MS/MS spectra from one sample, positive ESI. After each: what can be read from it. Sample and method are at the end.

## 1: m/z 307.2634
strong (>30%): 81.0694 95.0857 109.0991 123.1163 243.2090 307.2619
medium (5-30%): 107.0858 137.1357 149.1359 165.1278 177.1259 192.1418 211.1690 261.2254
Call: Composition C20H35O2+; not identified further. RT = 10.8 min

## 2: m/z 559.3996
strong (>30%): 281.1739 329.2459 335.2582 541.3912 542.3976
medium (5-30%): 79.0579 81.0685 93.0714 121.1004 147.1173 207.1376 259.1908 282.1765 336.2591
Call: Ion formula probably C34H55O6+. (p = 0.77). RT = 10.8 min.
Fragment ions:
- 542.3976: C34H54O5+•
- 541.3912: C34H53O5+ (loss of H2O)
- 335.2582: C21H35O3+
- 281.1739: C16H25O4+
- 259.1908: C14H27O4+
- 207.1376: C13H19O2+
- 147.1173: C11H15+
- 121.1004: C9H13+

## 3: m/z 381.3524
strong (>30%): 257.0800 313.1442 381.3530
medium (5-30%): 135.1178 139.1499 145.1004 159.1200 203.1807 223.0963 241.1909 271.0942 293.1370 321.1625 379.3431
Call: Ion formula probably C28H45+. A better scan would help confirm this. Some main peaks are unassigned, so the spectrum may be mixed. RT = 10.8 min

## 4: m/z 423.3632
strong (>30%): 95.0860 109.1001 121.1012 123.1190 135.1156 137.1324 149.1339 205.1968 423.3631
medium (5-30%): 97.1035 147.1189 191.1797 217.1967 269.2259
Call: Composition C30H47O+; not identified further. RT = 10.9 min

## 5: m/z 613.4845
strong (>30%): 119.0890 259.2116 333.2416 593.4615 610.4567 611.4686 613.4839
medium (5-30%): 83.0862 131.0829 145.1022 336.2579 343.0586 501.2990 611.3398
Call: Ion formula probably C39H65O5+. RT = 10.9 min

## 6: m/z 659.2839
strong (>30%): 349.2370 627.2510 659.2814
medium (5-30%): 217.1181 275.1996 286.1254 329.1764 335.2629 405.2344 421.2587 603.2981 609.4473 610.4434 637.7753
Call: Ion formula probably C36H44NaO10+. A better scan would help confirm this. RT = 10.9 min

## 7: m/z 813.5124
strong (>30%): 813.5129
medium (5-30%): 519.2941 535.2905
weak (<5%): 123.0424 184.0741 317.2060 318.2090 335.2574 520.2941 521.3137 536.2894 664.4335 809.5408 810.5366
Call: Ion formula probably C45H74NaO11+. A better scan would help confirm this. (p = 0.81). RT = 10.9 min.
Fragment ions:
- 813.5129: C45H74NaO11+ precursor
- 535.2905: C29H43O9+
- 184.0741: C9H12O4+•
- 123.0424: C5H8NaO2+

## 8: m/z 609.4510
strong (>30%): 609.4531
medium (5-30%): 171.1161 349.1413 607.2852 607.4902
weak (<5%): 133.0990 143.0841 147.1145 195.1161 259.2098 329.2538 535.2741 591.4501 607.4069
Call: Ion formula probably C39H61O5+. A better scan would help confirm this. RT = 10.9 min

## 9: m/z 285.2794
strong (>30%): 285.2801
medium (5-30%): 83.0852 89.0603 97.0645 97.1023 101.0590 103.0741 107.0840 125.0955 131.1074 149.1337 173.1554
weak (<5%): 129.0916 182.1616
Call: Composition C18H37O2+; not identified further. RT = 10.9 min

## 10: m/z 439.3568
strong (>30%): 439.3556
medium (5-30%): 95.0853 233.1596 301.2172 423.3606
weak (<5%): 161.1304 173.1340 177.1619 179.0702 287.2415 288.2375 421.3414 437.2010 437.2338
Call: Ion formula probably C30H47O2+. RT = 11.0 min

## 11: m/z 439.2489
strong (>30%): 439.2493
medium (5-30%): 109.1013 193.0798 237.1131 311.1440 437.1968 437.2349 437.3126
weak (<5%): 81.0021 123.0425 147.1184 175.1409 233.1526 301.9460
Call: Ion formula probably C27H35O5+. RT = 11.0 min

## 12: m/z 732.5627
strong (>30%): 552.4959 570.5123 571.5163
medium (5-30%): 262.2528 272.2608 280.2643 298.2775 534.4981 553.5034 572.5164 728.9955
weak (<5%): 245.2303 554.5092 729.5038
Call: Ion formula probably C40H78NO10+. A better scan would help confirm this. RT = 11.1 min

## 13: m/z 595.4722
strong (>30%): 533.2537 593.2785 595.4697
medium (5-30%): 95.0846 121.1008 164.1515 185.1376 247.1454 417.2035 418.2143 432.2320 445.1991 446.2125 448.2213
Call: Ion formula probably C39H63O4+. A better scan would help confirm this. Some main peaks are unassigned, so the spectrum may be mixed. RT = 11.1 min

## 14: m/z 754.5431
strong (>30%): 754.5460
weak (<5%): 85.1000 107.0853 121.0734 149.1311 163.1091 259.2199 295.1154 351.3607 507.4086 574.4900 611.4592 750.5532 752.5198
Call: Ion formula probably C40H77NNaO10+. A better scan would help confirm this. RT = 11.1 min

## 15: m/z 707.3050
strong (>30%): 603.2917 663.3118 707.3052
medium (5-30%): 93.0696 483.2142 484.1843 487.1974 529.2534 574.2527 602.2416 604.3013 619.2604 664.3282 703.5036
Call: Ion formula probably C37H48NaO12+. A better scan would help confirm this. (p = 0.79). RT = 11.1 min.
Fragment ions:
- 707.3052: C37H48NaO12+ precursor
- 663.3118: C36H48NaO10+ (loss of CO2)
- 603.2917: C34H44NaO8+
- 574.2527: C32H39NaO8+•
- 487.1974: C26H31O9+
- 484.1843: C28H29NaO6+•
- 483.2142: C29H32NaO5+
- 93.0696: C7H9+

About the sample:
Species: Citrus sinensis
Mass spectrometer: maXis 4G
Preparation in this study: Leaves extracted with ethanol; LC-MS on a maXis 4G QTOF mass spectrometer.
Method: maXis 4G LC-MS
Material: leaf
Extract: ethanol
Project: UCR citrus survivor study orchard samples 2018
